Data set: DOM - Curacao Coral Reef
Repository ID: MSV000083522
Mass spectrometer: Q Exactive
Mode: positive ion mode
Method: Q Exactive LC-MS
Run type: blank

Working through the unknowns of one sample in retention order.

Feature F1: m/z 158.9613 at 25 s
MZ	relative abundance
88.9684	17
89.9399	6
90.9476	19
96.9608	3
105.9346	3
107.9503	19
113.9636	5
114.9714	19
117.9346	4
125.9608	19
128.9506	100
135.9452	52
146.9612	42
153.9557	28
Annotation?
Likely inorganic or metal-containing ion.

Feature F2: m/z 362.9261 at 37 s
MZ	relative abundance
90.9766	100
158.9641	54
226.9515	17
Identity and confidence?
Probably not a sample metabolite as such: salt cluster ion, C5H5O10Na6+.

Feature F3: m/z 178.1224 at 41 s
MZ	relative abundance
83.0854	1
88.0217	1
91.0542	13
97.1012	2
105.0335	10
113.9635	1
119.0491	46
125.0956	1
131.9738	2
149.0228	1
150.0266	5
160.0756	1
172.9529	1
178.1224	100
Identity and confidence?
[M]+ of C11H16NO; best candidate, uncertain: trimethyl(phenacyl)azanium, C[N+](C)(C)CC(=O)c1ccccc1.
Ranked candidates for C11H16NO [M]+: trimethyl(phenacyl)azanium, C[N+](C)(C)CC(=O)c1ccccc1 (52%) | something else (48%)
Fragment ions: 91.0542: C7H7+ (loss of C4H9NO) | 105.0335: C7H5O+ (loss of C4H11N) | 119.0491: C8H7O+ (loss of C3H9N) | 178.1224: C11H16NO+ precursor

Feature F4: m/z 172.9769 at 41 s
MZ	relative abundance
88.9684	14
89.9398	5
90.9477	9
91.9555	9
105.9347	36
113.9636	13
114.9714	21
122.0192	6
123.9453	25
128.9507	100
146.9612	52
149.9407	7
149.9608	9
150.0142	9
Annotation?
Likely inorganic or metal-containing ion.

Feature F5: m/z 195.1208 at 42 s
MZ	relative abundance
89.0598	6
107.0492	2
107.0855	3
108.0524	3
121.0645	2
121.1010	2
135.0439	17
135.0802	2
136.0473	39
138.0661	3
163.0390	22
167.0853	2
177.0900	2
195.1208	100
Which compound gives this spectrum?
Losses from the precursor: C3H9N to 136.0473.

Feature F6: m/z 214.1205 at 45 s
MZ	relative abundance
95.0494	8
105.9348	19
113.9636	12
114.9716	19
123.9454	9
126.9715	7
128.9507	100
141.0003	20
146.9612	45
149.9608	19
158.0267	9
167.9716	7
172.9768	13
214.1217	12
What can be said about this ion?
Likely inorganic or metal-containing ion.

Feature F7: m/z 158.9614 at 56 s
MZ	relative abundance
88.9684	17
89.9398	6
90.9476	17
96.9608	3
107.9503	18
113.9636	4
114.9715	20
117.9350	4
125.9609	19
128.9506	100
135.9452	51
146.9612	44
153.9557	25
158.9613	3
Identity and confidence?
Likely inorganic or metal-containing ion.

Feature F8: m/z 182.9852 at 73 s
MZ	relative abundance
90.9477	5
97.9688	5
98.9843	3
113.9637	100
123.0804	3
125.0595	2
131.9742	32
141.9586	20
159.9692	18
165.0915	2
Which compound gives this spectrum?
Likely inorganic or metal-containing ion.

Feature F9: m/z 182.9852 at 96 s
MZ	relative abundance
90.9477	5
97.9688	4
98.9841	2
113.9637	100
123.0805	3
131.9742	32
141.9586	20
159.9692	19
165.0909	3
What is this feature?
Likely inorganic or metal-containing ion.

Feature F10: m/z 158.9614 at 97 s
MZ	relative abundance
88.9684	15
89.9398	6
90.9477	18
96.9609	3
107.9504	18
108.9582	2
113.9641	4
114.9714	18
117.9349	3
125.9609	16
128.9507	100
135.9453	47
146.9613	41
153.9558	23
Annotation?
Likely inorganic or metal-containing ion.

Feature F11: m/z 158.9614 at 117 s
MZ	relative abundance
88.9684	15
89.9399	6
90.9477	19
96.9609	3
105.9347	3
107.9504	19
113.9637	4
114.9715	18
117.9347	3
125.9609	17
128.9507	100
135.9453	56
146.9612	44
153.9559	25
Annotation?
Likely inorganic or metal-containing ion.

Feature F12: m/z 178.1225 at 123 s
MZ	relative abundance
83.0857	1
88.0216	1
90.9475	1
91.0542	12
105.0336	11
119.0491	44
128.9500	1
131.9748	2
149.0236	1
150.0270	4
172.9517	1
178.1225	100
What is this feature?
[M]+ of C11H16NO; best candidate, uncertain: trimethyl(phenacyl)azanium, C[N+](C)(C)CC(=O)c1ccccc1.
Ranked candidates for C11H16NO [M]+: trimethyl(phenacyl)azanium, C[N+](C)(C)CC(=O)c1ccccc1 (52%) | something else (48%)
Fragment ions: 91.0542: C7H7+ (loss of C4H9NO) | 105.0336: C7H5O+ (loss of C4H11N) | 119.0491: C8H7O+ (loss of C3H9N) | 178.1225: C11H16NO+ precursor

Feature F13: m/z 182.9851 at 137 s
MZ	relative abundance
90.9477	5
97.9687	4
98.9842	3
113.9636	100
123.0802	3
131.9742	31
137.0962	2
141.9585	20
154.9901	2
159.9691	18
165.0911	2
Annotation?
Likely inorganic or metal-containing ion.

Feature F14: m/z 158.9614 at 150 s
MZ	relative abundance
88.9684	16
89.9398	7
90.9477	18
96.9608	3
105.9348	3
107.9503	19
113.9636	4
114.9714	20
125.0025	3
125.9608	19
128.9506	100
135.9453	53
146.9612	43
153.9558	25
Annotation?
Likely inorganic or metal-containing ion.

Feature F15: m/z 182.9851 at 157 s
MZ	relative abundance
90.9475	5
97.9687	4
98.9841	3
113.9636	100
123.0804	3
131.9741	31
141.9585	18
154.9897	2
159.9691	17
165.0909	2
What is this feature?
Likely inorganic or metal-containing ion.

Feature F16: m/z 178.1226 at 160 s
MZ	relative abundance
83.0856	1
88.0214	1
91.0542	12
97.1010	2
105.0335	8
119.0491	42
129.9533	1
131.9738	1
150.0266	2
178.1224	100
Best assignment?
[M]+ of C11H16NO; best candidate, uncertain: trimethyl(phenacyl)azanium, C[N+](C)(C)CC(=O)c1ccccc1.
Ranked candidates for C11H16NO [M]+: trimethyl(phenacyl)azanium, C[N+](C)(C)CC(=O)c1ccccc1 (52%) | something else (48%)
Fragment ions: 91.0542: C7H7+ (loss of C4H9NO) | 97.1010: C7H13+ (loss of C4H3NO) | 105.0335: C7H5O+ (loss of C4H11N) | 119.0491: C8H7O+ (loss of C3H9N) | 178.1224: C11H16NO+ precursor

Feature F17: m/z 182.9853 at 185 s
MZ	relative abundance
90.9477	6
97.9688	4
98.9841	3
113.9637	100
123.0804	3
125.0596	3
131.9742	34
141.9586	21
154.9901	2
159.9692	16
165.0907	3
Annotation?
Likely inorganic or metal-containing ion.

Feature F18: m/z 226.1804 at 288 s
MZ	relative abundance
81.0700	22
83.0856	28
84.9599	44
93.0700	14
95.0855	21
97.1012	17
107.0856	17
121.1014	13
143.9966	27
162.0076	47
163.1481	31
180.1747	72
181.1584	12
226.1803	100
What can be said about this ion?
Ion formula probably C13H24NO2+.
Fragment ions: 81.0700: C6H9+ | 83.0856: C6H11+ | 93.0700: C7H9+ | 95.0855: C7H11+ | 97.1012: C7H13+ | 107.0856: C8H11+ | 121.1014: C9H13+ | 163.1481: C12H19+ (loss of CH5NO2) | 180.1747: C12H22N+ (loss of CH2O2) | 181.1584: C12H21O+ (loss of CH3NO) | 226.1803: C13H24NO2+ precursor

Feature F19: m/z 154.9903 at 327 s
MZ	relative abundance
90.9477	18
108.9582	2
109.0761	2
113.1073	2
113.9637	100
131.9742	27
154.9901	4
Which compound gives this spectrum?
Likely inorganic or metal-containing ion.

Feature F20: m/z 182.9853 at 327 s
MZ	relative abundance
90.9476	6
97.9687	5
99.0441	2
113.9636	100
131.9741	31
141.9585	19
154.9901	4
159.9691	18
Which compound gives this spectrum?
Likely inorganic or metal-containing ion.

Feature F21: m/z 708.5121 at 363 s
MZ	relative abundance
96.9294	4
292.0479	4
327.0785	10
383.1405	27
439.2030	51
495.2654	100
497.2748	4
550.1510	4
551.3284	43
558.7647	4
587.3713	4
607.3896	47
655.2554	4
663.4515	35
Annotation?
Candidate ion formulas, none certain: C44H71NO4P+ 0.20.

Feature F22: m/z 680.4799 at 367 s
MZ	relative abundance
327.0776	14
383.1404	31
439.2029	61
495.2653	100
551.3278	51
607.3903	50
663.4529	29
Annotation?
[M+NH4]+ of C42H63O4P, probably Tris(2,4-di-tert-butylphenyl)phosphate, CC(C)(C)c1ccc(OP(=O)(Oc2ccc(C(C)(C)C)cc2C(C)(C)C)Oc2ccc(C(C)(C)C)cc2C(C)(C)C)c(C(C)(C)C)c1. Class: Organic phosphoric acids and derivatives.
Ranked candidates for C42H63O4P [M+NH4]+: Tris(2,4-di-tert-butylphenyl)phosphate, CC(C)(C)c1ccc(OP(=O)(Oc2ccc(C(C)(C)C)cc2C(C)(C)C)Oc2ccc(C(C)(C)C)cc2C(C)(C)C)c(C(C)(C)C)c1 (84%) | something else (16%)
Fragment ions: 327.0776: C18H16O4P+ | 383.1404: C22H24O4P+ | 439.2029: C26H32O4P+ | 495.2653: C30H40O4P+ | 551.3278: C34H48O4P+ | 607.3903: C38H56O4P+ (loss of C4H11N) | 663.4529: C42H64O4P+ (loss of NH3)

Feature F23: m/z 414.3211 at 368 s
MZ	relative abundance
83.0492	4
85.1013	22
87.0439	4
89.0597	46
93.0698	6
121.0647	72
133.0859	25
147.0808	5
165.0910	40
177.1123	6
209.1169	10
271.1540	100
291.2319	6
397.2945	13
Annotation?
Likely formula C23H40O5 ([M+NH4]+, ion C23H44NO5+).
Ranked candidates for C23H40O5 [M+NH4]+: CCCCCCC(C)(C)c1ccc(OCCOCCOCCOCCO)cc1 (30%) | something else (70%)
Fragment ions: 83.0492: C5H7O+ | 85.1013: C6H13+ | 93.0698: C7H9+ | 121.0647: C8H9O+ | 147.0808: C10H11O+ | 165.0910: C10H13O2+ | 209.1169: C12H17O3+ | 271.1540: C14H23O5+ | 397.2945: C23H41O5+ (loss of NH3)

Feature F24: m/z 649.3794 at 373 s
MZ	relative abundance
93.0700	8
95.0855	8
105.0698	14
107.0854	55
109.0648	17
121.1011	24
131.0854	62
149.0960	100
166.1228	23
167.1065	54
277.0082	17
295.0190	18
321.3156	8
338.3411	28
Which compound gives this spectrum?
Unknown.

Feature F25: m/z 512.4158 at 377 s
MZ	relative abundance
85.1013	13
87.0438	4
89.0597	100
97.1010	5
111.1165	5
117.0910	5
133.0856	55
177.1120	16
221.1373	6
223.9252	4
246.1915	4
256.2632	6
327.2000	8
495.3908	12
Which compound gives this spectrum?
[M+NH4]+ of C26H54O8; a weak lead is Dodecylheptaglycol, CCCCCCCCCCCCOCCOCCOCCOCCOCCOCCOCCO or something close to it. Class: Organooxygen compounds.
Ranked candidates for C26H54O8 [M+NH4]+: Dodecylheptaglycol, CCCCCCCCCCCCOCCOCCOCCOCCOCCOCCOCCO (69%) | something else (31%)
Fragment ions: 85.1013: C6H13+ | 89.0597: C4H9O2+ | 97.1010: C7H13+ | 111.1165: C8H15+ | 117.0910: C6H13O2+ | 133.0856: C6H13O3+ | 177.1120: C8H17O4+ | 256.2632: C16H34NO+ | 495.3908: C26H55O8+ (loss of NH3)

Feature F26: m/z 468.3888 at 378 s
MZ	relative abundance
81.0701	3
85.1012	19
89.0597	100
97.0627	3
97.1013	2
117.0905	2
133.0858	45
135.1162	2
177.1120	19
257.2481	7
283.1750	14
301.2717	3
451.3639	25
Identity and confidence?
Likely formula C24H50O7 ([M+NH4]+, ion C24H54NO7+).
Ranked candidates for C24H50O7 [M+NH4]+: Hexaethylene glycol monododecyl ether, CCCCCCCCCCCCOCCOCCOCCOCCOCCOCCO (38%) | CCCCCCCCCCC(C)OCCOCCOCCOCCOCCOCCO (in silico) (5%) | something else (57%)
Fragment ions: 85.1012: C6H13+ | 257.2481: C16H33O2+ | 283.1750: C12H27O7+ | 451.3639: C24H51O7+ (loss of NH3)

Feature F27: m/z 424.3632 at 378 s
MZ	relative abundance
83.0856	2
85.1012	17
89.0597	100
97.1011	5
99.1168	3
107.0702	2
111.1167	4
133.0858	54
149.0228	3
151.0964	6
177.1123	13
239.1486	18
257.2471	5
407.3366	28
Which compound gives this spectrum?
Likely Laureth-5, CCCCCCCCCCCCOCCOCCOCCOCCOCCO or a close isomer (C22H46O6, [M+NH4]+). Class: Organooxygen compounds.
Ranked candidates for C22H46O6 [M+NH4]+: Laureth-5, CCCCCCCCCCCCOCCOCCOCCOCCOCCO (82%) | something else (18%)
Fragment ions: 85.1012: C6H13+ | 97.1011: C7H13+ | 151.0964: C6H15O4+ | 239.1486: C10H23O6+ | 407.3366: C22H47O6+ (loss of NH3)

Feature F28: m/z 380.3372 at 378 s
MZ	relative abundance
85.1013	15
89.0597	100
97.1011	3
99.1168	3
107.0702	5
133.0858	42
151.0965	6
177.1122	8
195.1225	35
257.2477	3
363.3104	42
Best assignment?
Likely 3,6,9,12-Tetraoxatetracosan-1-ol, CCCCCCCCCCCCOCCOCCOCCOCCO or a close isomer (C20H42O5, [M+NH4]+). Class: Organooxygen compounds.
Ranked candidates for C20H42O5 [M+NH4]+: 3,6,9,12-Tetraoxatetracosan-1-ol, CCCCCCCCCCCCOCCOCCOCCOCCO (83%) | 2-[2-[2-[2-(3-methylundecoxy)ethoxy]ethoxy]ethoxy]ethanol, CCCCCCCCC(C)CCOCCOCCOCCOCCO (6%) | something else (11%)
Fragment ions: 85.1013: C6H13+ | 107.0702: C4H11O3+ | 151.0965: C6H15O4+ | 195.1225: C8H19O5+ | 363.3104: C20H43O5+ (loss of NH3)

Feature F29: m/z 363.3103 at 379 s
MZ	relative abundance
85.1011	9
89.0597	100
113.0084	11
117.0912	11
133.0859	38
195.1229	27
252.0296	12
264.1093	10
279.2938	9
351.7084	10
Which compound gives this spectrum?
[M+H]+ of C20H42O5; a weak lead is 3,6,9,12-Tetraoxatetracosan-1-ol, CCCCCCCCCCCCOCCOCCOCCOCCO or something close to it. Class: Organooxygen compounds.
Ranked candidates for C20H42O5 [M+H]+: 3,6,9,12-Tetraoxatetracosan-1-ol, CCCCCCCCCCCCOCCOCCOCCOCCO (38%) | something else (62%)
Fragment ions: 85.1011: C6H13+ | 117.0912: C6H13O2+ | 195.1229: C8H19O5+
